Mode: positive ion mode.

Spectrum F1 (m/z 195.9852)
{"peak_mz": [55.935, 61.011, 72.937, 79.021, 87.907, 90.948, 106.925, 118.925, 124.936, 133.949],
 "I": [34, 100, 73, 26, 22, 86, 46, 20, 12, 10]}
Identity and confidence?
Reads as inorganic or metal-containing ion. RT 1.0 min.

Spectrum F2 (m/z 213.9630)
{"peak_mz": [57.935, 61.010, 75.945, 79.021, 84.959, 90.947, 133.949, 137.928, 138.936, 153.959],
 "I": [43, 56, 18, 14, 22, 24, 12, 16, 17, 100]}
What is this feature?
Reads as inorganic or metal-containing ion. RT 1.0 min.

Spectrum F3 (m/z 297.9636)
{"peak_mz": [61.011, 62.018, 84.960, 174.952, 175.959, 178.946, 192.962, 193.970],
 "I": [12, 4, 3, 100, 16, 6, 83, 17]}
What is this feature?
Reads as inorganic or metal-containing ion. RT 1.0 min.

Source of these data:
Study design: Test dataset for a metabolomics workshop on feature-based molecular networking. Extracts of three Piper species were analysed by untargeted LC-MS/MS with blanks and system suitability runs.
Sample: run type: blank; method: Orbitrap ID-X, LC-MS/MS
Data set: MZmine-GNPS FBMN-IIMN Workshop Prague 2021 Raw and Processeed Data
Tags: Workshop, Test-Data, Non-targeted LC-MS/MS, Pepper
